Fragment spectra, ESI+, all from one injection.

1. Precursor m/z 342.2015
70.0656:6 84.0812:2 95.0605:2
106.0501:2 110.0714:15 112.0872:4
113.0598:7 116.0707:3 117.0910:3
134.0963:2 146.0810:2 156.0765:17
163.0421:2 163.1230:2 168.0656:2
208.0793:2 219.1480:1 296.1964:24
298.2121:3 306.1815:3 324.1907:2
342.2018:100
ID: Tentative composition C16H28N3O5+. The call may need more than this one scan. Elutes at 369 s.
Peaks:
70.0656 C4H8N+
84.0812 C5H10N+
95.0605 C5H7N2+
106.0501 C3H8NO3+
110.0714 C5H8N3+
112.0872 C5H10N3+
113.0598 C6H9O2+
116.0707 C5H10NO2+
117.0910 C6H13O2+
134.0963 C9H12N+
146.0810 C6H12NO3+
156.0765 C6H10N3O2+
163.1230 C10H15N2+
168.0656 C8H10NO3+
296.1964 C15H26N3O3+ loss of CH2O2
298.2121 C15H28N3O3+ loss of CO2
306.1815 C16H24N3O3+ loss of 2 H2O
342.2018 C16H28N3O5+ (precursor)

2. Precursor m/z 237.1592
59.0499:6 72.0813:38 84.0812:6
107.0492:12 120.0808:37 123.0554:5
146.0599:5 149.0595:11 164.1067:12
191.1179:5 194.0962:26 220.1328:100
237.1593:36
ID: Ion C13H21N2O2+, likely [M+H]+ of C13H20N2O2; structure open. Elutes at 369 s.
Peaks:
59.0499 C3H7O+
72.0813 C4H10N+
84.0812 C5H10N+
107.0492 C7H7O+
120.0808 C8H10N+
123.0554 C6H7N2O+
149.0595 C9H9O2+ loss of C4H12N2
164.1067 C10H14NO+ loss of C3H7NO
191.1179 C11H15N2O+ loss of C2H6O
220.1328 C13H18NO2+ loss of NH3
237.1593 C13H21N2O2+ (precursor)
Structure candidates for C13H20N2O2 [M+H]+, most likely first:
N-(4-aminobutyl)-3-(4-hydroxyphenyl)propanimidic acid, NCCCCNC(=O)CCc1ccc(O)cc1, p=28%
N-(4-aminobutyl)-3-(2-hydroxyphenyl)propanamide, NCCCCNC(=O)CCc1ccccc1O, p=9%
none of these, p=63%

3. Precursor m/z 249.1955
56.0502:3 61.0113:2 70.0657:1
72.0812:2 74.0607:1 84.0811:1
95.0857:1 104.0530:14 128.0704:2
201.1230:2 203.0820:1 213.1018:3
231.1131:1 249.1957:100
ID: By mass alone: 84.0811 C5H10N+, 72.0812 C4H10N+. Elutes at 370 s.

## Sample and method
Species: Mus musculus
Treatment: high-fat diet
Project: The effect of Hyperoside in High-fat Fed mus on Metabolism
Keywords: hyperin, intestinal flora, transcriptomics, metabolomics
Accession: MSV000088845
